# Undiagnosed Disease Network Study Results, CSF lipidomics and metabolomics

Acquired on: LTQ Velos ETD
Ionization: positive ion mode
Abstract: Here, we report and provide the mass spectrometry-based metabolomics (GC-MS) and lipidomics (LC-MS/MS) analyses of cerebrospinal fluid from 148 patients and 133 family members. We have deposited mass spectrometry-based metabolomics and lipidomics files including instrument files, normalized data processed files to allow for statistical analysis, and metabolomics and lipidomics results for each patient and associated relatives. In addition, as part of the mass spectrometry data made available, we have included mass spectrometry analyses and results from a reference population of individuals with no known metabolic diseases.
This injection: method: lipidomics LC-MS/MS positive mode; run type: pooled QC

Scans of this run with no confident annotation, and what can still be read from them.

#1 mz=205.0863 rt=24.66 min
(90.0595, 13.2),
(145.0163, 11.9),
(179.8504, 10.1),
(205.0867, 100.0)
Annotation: Best ion formula, uncertain: C12H13O3+. A better scan would help confirm this.

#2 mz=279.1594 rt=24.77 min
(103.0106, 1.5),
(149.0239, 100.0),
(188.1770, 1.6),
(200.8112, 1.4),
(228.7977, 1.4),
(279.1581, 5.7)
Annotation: Likely formula C16H22O4 ([M+H]+, ion C16H23O4+). Likely class: Benzene and substituted derivatives.
Structure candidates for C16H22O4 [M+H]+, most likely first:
  Dibutyl phthalate, CCCCOC(=O)c1ccccc1C(=O)OCCCC 34%
  Octyl hydrogen phthalate, CCCCCCCCOC(=O)c1ccccc1C(=O)O 7%
  Diisobutyl phthalate, CC(C)COC(=O)c1ccccc1C(=O)OCC(C)C 6%
  not listed 53%
Assigned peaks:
  149.0239 C8H5O3+
  279.1581 C16H23O4+ (precursor)

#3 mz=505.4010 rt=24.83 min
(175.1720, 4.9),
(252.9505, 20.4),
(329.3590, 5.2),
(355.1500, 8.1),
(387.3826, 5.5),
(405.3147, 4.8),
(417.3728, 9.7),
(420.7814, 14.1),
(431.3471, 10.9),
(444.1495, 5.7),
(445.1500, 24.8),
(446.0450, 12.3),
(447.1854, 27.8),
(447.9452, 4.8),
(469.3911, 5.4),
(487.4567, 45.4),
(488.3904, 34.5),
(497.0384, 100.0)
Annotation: Best ion formula, uncertain: C30H53N2O4+. A better scan would help confirm this.

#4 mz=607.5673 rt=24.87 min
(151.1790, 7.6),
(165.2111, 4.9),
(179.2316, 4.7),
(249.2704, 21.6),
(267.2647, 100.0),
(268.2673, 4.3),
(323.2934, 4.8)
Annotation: Best ion formula, uncertain: C39H75O4+. A better scan would help confirm this.

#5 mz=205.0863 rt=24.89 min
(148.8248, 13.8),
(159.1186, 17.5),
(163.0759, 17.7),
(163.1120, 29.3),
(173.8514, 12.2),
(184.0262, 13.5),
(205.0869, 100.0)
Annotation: Best ion formula, uncertain: C12H13O3+. A better scan would help confirm this.

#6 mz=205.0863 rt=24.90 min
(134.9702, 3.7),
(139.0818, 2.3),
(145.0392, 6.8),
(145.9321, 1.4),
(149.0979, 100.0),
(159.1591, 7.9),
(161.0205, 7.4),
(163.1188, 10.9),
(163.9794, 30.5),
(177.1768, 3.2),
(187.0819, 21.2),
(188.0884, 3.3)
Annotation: Best ion formula, uncertain: C12H13O3+. A better scan would help confirm this. Some main peaks are unassigned, so the spectrum may be mixed.

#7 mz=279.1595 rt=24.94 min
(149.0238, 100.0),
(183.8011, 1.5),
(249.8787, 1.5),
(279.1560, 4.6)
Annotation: Likely formula C16H22O4 ([M+H]+, ion C16H23O4+). Likely class: Benzene and substituted derivatives.
Structure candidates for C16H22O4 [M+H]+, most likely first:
  Dibutyl phthalate, CCCCOC(=O)c1ccccc1C(=O)OCCCC 34%
  Diisobutyl phthalate, CC(C)COC(=O)c1ccccc1C(=O)OCC(C)C 6%
  Octyl hydrogen phthalate, CCCCCCCCOC(=O)c1ccccc1C(=O)O 5%
  not listed 55%
Assigned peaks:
  149.0238 C8H5O3+

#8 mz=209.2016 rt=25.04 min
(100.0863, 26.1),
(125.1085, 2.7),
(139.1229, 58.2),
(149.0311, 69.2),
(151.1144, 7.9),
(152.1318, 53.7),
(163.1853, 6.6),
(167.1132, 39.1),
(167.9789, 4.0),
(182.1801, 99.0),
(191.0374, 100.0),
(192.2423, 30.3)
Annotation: The ion is C13H25N2+. A better scan would help confirm this.
